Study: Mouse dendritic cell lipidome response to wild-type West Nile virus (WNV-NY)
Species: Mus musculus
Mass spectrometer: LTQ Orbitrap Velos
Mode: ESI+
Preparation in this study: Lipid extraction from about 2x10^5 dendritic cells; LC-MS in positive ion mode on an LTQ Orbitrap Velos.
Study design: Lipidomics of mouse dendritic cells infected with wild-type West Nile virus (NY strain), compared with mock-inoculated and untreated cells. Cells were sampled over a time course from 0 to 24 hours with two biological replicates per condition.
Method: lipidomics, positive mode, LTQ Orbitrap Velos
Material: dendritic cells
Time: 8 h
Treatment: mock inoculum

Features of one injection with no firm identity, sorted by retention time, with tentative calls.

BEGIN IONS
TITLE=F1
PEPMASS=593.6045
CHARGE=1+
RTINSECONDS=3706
309.3298 24 C20H41N2+
310.3137 100 C20H40NO+
327.3405 43 C20H43N2O+
END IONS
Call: Likely CCCCCCCCCCCCCCCCCC(=O)NCCNC(=O)CCCCCCCCCCCCCCCCC or a close isomer (C38H76N2O2, [M+H]+). Likely class: Fatty Acyls.
Possible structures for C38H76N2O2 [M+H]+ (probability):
  CCCCCCCCCCCCCCCCCC(=O)NCCNC(=O)CCCCCCCCCCCCCCCCC, p=75%
  none of these, p=25%

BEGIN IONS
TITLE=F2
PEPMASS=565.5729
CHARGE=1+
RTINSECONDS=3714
281.2986 24 C18H37N2+
282.2825 97 C18H36NO+
299.3093 43 C18H39N2O+
309.3300 23 C20H41N2+
310.3139 100 C20H40NO+
327.3406 42 C20H43N2O+
END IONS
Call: Likely N-[2-(hexadecanoylamino)ethyl]octadecanamide, CCCCCCCCCCCCCCCCCC(=O)NCCNC(=O)CCCCCCCCCCCCCCC or a close isomer (C36H72N2O2, [M+H]+).
Possible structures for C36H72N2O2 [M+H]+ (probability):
  N-[2-(hexadecanoylamino)ethyl]octadecanamide, CCCCCCCCCCCCCCCCCC(=O)NCCNC(=O)CCCCCCCCCCCCCCC, p=73%
  none of these, p=27%

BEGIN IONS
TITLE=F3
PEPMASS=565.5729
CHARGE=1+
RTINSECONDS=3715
281.3284 87
282.2915 21
299.3086 28 C18H39N2O+
309.3557 100 C22H45+
310.3030 17
327.3658 32 C22H47O+
547.6267 19
END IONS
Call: [M+H]+ of C36H72N2O2; a weak lead is N-[2-(hexadecanoylamino)ethyl]octadecanamide, CCCCCCCCCCCCCCCCCC(=O)NCCNC(=O)CCCCCCCCCCCCCCC or something close to it. This scan alone may not settle the call.
Possible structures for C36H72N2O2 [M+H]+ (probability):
  N-[2-(hexadecanoylamino)ethyl]octadecanamide, CCCCCCCCCCCCCCCCCC(=O)NCCNC(=O)CCCCCCCCCCCCCCC, p=69%
  none of these, p=31%

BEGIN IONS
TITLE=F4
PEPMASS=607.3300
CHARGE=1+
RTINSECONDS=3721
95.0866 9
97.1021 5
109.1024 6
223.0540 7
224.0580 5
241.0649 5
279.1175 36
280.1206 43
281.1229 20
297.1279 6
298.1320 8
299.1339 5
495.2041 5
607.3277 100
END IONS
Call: Low-mass fragments fit 97.1021 C7H13+. No formula scored well. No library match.

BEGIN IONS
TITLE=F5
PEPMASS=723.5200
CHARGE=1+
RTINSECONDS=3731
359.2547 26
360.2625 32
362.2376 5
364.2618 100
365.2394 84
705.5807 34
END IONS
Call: Best ion formula, uncertain: C38H76O10P+.

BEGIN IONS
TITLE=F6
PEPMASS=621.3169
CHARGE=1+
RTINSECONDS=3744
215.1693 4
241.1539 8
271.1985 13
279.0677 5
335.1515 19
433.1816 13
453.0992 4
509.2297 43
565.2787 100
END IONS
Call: Composition C33H51O7P2+; not identified further. This scan alone may not settle the call.

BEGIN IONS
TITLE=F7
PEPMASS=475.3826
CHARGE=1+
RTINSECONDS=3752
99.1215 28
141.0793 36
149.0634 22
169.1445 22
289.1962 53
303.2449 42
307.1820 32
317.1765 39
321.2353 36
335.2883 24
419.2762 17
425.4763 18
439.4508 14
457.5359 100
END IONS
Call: Best ion formula, uncertain: C30H51O4+. This scan alone may not settle the call. Much of the strong signal is not assigned to this ion.

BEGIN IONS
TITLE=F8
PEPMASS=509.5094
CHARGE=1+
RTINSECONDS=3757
253.2642 88 C16H33N2+
254.2376 19
271.2733 29
281.2968 100 C18H37N2+
282.2596 18
299.2804 35
437.4357 6 C29H57O2+
453.1912 12
491.5446 26
END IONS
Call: Ion C32H65N2O2+, likely [M+H]+ of C32H64N2O2; structure open. This scan alone may not settle the call.
Possible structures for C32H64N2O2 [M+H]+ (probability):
  N-[2-(tetradecanoylamino)ethyl]hexadecanamide, CCCCCCCCCCCCCCCC(=O)NCCNC(=O)CCCCCCCCCCCCC, p=45%
  none of these, p=55%

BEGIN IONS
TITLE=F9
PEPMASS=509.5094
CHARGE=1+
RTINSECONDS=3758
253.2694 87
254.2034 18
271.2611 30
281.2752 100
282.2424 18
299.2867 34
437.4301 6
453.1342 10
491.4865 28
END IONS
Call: Composition C32H65N2O2+; not identified further. This scan alone may not settle the call.

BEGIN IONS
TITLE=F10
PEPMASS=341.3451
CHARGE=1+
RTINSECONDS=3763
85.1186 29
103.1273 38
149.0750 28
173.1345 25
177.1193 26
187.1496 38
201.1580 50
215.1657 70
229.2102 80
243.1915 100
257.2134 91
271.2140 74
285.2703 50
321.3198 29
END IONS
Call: Composition C22H45O2+; not identified further. This scan alone may not settle the call. Much of the strong signal is not assigned to this ion.

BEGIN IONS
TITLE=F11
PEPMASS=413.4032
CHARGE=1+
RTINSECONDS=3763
95.0866 14 C7H11+
97.0659 97 C6H9O+
97.1023 22 C7H13+
109.0660 100 C7H9O+
109.1024 14 C8H13+
111.0458 8
111.1182 14 C8H15+
121.1028 8 C9H13+
123.1187 9 C9H15+
149.1339 9 C11H17+
175.1500 10 C13H19+
255.2156 8
301.1439 52
395.3733 43
END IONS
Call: Ion C26H53O3+, likely [M+H]+ of C26H52O3; structure open.

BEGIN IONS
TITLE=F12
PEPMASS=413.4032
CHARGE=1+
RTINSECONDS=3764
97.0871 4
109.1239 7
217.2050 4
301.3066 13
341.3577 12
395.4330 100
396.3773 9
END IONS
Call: Best ion formula, uncertain: C26H53O3+. This scan alone may not settle the call. Much of the strong signal is not assigned to this ion.

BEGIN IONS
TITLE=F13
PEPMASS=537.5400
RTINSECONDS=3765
253.2669 7 C16H33N2+
254.2509 18 C16H32NO+
271.2777 17 C16H35N2O+
281.2986 39 C18H37N2+
282.2826 100 C18H36NO+
299.3093 88 C18H39N2O+
309.3299 7 C20H41N2+
310.3140 19 C20H40NO+
327.3408 15 C20H43N2O+
537.5424 14 precursor
END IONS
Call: Ion C34H69N2O2+, likely [M+H]+ of C34H68N2O2; structure open.
Possible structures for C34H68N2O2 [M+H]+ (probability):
  N-[2-(hexadecanoylamino)ethyl]hexadecanamide, CCCCCCCCCCCCCCCC(=O)NCCNC(=O)CCCCCCCCCCCCCCC, p=30%
  CCCCCCCCCCCCCCCCCC(=O)NCCNC(=O)CCCCCCCCCCCCC (in silico), p=4%
  none of these, p=66%

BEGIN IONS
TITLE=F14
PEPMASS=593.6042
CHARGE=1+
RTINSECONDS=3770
309.3297 28 C20H41N2+
310.3136 100 C20H40NO+
327.3402 55 C20H43N2O+
END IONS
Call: Likely CCCCCCCCCCCCCCCCCC(=O)NCCNC(=O)CCCCCCCCCCCCCCCCC or a close isomer (C38H76N2O2, [M+H]+). Likely class: Fatty Acyls.
Possible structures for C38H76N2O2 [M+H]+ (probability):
  CCCCCCCCCCCCCCCCCC(=O)NCCNC(=O)CCCCCCCCCCCCCCCCC, p=75%
  none of these, p=25%

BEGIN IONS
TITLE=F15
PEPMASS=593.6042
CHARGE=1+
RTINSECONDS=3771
309.3571 100 C22H45+
310.2867 22
327.3164 33
575.6531 13
END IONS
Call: Likely CCCCCCCCCCCCCCCCCC(=O)NCCNC(=O)CCCCCCCCCCCCCCCCC or a close isomer (C38H76N2O2, [M+H]+). This scan alone may not settle the call.
Possible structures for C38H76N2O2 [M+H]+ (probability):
  CCCCCCCCCCCCCCCCCC(=O)NCCNC(=O)CCCCCCCCCCCCCCCCC, p=71%
  none of these, p=29%

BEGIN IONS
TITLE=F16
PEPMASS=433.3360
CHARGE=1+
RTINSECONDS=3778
95.0867 10 C7H11+
97.1019 8 C7H13+
98.9853 51
109.1024 8 C8H13+
111.1182 7 C8H15+
123.1182 11 C9H15+
137.1340 5 C10H17+
149.0249 100 C8H5O3+
210.9522 6
245.0002 8
377.0927 9
415.4345 6
END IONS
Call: Best ion formula, uncertain: C27H45O4+.
Possible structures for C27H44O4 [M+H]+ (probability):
  2-O-decyl 1-O-nonyl benzene-1,2-dicarboxylate, CCCCCCCCCCOC(=O)c1ccccc1C(=O)OCCCCCCCCC, p=16%
  none of these, p=84%

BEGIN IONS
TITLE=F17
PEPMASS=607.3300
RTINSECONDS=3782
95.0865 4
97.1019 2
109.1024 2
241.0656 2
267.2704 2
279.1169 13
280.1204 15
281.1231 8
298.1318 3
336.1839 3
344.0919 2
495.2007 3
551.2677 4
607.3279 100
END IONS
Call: Losses from the precursor: C4H8 to 551.2677. Low-mass fragments fit 97.1019 C7H13+. No formula scored well. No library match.

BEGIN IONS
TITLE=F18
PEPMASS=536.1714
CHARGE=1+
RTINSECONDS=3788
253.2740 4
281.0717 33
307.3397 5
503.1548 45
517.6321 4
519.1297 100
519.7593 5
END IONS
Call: Reads as siloxane background ion. This scan alone may not settle the call.

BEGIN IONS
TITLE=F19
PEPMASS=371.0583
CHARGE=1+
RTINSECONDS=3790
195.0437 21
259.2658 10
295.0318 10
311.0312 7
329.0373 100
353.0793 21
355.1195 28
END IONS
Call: Candidate ion formulas, none certain: C14H15N2O8S+, score 0.09. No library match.

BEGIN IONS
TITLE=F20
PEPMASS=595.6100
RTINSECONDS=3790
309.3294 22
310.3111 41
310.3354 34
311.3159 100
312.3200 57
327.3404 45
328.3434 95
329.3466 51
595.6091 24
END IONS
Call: Best ion formula, uncertain: C38H77N2O2+. What was isolated is the M+2 isotope of that ion.

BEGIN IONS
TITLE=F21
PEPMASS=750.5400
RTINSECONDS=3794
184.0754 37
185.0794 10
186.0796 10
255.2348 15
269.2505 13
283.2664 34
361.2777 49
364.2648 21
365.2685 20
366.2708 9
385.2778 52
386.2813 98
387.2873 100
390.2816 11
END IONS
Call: No formula scored well. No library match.

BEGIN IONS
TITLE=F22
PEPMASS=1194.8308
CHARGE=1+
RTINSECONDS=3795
219.1765 40 C15H23O+
415.1796 12 C23H27O7+
471.2418 8
527.3046 7
563.2333 100
619.2967 62
675.3595 71 C40H51O9+
711.2887 9
729.2968 19 C41H45O12+
731.4224 80 C44H59O9+
787.4863 31 C48H67O9+
823.4116 6
843.5495 31 C52H75O9+
899.6111 30 C56H83O9+
END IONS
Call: Best ion formula, uncertain: C73H112NO12+.

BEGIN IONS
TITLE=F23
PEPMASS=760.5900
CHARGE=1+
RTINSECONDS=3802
184.0626 100 C8H10NO4+
184.9725 10
314.3071 11 C19H40NO2+
END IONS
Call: Probably PC 34:1, C42H82NO8P, as [M+H]+.

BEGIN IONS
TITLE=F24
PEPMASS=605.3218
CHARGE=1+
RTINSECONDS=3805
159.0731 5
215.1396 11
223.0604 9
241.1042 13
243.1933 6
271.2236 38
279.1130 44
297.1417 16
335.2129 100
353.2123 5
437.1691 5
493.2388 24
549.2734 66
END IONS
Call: Best ion formula, uncertain: C33H51O6P2+. This scan alone may not settle the call.

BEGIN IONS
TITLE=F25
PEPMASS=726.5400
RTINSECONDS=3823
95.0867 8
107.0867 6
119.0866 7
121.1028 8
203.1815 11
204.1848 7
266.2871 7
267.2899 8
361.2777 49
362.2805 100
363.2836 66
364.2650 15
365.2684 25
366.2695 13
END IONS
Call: Best ion formula, uncertain: C41H75NO7P+. What was isolated is the M+2 isotope of that ion.

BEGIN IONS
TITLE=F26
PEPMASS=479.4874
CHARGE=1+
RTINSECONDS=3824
95.0866 20 C7H11+
97.1023 17 C7H13+
109.1024 16 C8H13+
111.1181 11 C8H15+
123.1182 10 C9H15+
125.1338 4 C9H17+
135.1183 5 C10H15+
137.1338 7 C10H17+
139.1131 5 C9H15O+
149.1339 4 C11H17+
153.1289 5 C10H17O+
167.1448 4 C11H19O+
425.4400 54 C28H57O2+
479.4868 100 precursor
END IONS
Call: Best ion formula, uncertain: C32H63O2+.

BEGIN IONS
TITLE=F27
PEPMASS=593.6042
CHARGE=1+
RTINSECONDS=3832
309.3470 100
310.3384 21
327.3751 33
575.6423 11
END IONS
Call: Composition C38H77N2O2+; not identified further. This scan alone may not settle the call. Much of the strong signal is not assigned to this ion.

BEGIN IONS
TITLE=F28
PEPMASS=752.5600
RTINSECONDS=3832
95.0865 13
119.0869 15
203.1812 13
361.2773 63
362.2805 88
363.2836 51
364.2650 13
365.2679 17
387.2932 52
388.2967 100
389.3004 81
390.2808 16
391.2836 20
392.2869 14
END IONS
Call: No formula scored well. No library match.

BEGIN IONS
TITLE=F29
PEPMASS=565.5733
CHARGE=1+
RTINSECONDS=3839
281.3114 89
282.2678 19
299.3160 28
309.3539 100 C22H45+
310.2715 18
327.3396 34 C20H43N2O+
509.2661 4
547.6111 23
END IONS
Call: [M+H]+ of C36H72N2O2; a weak lead is N-[2-(hexadecanoylamino)ethyl]octadecanamide, CCCCCCCCCCCCCCCCCC(=O)NCCNC(=O)CCCCCCCCCCCCCCC or something close to it. This scan alone may not settle the call.
Possible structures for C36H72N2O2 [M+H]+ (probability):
  N-[2-(hexadecanoylamino)ethyl]octadecanamide, CCCCCCCCCCCCCCCCCC(=O)NCCNC(=O)CCCCCCCCCCCCCCC, p=69%
  none of these, p=31%
